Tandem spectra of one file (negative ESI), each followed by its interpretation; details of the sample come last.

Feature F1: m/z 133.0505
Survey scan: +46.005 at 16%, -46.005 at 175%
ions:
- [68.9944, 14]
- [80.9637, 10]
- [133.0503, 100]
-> The ion is C5H9O4-. This scan alone may not settle the call. Retention time: 26.9 min. Energy setting: 35.

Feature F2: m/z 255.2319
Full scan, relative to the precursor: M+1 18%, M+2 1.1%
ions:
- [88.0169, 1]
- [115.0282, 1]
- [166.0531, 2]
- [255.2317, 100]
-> The ion is C16H31O2-. Retention time: 27.0 min. Energy setting: 35.

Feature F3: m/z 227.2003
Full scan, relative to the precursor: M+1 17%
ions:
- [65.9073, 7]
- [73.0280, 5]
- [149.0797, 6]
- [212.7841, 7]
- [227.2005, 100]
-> Best ion formula, uncertain: C14H27O2-. Retention time: 27.1 min. Energy setting: 35.

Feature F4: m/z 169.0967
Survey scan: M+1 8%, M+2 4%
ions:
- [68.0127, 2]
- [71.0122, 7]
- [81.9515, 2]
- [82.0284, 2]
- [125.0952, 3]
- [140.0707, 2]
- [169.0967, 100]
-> Best ion formula, uncertain: C8H13N2O2-. This spectrum alone may not be enough to confirm it. Retention time: 27.1 min. Energy setting: 35.

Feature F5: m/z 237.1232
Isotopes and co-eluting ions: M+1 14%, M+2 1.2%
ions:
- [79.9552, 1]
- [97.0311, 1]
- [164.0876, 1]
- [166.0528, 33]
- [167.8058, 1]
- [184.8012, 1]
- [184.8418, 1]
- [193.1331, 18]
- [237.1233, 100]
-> Best ion formula, uncertain: C12H17N2O3-. This scan alone may not settle the call. Retention time: 27.2 min. Energy setting: 35.

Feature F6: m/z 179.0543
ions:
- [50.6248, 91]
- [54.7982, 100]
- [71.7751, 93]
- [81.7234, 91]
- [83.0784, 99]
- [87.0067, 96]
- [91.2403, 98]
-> Best ion formula, uncertain: C6H11O6-. This ion alone may not settle the call. Much of the strong signal is not assigned to this ion. The spectrum may be mixed. Retention time: 27.2 min. Energy setting: 35.

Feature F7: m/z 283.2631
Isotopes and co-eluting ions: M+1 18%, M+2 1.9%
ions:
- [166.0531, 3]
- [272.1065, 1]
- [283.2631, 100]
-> The ion is C18H35O2-. This scan alone may not settle the call. Retention time: 27.2 min. Energy setting: 35.

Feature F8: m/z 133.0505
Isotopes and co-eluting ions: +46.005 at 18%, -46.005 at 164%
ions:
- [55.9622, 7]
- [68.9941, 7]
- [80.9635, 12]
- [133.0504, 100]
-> Best ion formula, uncertain: C5H9O4-. This scan alone may not settle the call. Retention time: 27.3 min. Energy setting: 35.

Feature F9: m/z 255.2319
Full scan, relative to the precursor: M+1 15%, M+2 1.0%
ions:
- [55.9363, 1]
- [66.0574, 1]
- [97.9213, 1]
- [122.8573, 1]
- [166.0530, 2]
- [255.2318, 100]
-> The ion is C16H31O2-. Retention time: 27.4 min. Energy setting: 35.

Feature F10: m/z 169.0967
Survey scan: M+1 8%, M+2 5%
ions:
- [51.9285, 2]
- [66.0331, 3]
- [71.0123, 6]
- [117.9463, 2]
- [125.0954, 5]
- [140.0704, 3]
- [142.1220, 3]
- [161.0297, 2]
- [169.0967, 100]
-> Best ion formula, uncertain: C8H13N2O2-. This spectrum alone may not be enough to confirm it. Retention time: 27.5 min. Energy setting: 35.

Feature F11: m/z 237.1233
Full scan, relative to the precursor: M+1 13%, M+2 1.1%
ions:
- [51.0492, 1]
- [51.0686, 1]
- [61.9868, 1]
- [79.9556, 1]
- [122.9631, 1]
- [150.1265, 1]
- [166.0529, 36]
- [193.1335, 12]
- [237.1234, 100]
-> Best ion formula, uncertain: C12H17N2O3-. This scan alone may not settle the call. Retention time: 27.6 min. Energy setting: 35.

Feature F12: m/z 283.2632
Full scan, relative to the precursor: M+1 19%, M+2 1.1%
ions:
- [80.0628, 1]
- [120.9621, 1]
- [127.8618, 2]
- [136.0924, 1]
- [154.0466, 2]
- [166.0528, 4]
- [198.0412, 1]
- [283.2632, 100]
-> Best ion formula, uncertain: C18H35O2-. Retention time: 27.6 min. Energy setting: 35.

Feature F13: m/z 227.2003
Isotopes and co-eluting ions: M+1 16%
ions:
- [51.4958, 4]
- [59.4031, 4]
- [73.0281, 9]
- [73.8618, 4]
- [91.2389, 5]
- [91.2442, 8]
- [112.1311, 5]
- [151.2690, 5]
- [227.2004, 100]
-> Best ion formula, uncertain: C14H27O2-. This scan alone may not settle the call. Retention time: 27.7 min. Energy setting: 35.

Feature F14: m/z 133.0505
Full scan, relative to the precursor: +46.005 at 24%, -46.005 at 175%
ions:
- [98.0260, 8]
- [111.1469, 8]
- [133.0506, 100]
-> Best ion formula, uncertain: C5H9O4-. This scan alone may not settle the call. Retention time: 27.8 min. Energy setting: 35.

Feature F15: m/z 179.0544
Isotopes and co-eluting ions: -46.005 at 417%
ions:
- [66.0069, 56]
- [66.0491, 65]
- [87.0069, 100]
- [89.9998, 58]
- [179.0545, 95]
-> Best ion formula, uncertain: C6H11O6-. This ion alone may not settle the call. Much of the strong signal is not assigned to this ion. Retention time: 27.8 min. Energy setting: 35.

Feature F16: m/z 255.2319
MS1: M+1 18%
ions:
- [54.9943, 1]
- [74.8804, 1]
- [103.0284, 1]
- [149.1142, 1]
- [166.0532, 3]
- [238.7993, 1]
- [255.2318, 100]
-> Best ion formula, uncertain: C16H31O2-. Retention time: 27.8 min. Energy setting: 35.

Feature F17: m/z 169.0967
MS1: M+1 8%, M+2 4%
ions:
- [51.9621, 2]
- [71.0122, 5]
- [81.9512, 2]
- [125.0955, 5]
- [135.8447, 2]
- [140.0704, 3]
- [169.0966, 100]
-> The ion is C8H13N2O2-. This scan alone may not settle the call. Retention time: 27.9 min. Energy setting: 35.

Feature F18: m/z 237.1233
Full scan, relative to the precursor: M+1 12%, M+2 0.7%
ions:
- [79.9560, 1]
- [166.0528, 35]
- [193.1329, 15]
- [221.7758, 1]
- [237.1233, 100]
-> Best ion formula, uncertain: C12H17N2O3-. This scan alone may not settle the call. Retention time: 28.0 min. Energy setting: 35.

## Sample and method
Organism or sample type: Mus musculus
Mass spectrometer: Thermo Q Exactive Orbitrap
Sample: time: embryonic day 15; material: fetal brain; treatment: 13C-glucose infusion of dam for 3 hours; genotype: wild type dam; health: normal pregnancy (euglycemic); chromatography: HILIC; SeQuant ZIC-HILIC (150 x 2.1mm,5um)
Study: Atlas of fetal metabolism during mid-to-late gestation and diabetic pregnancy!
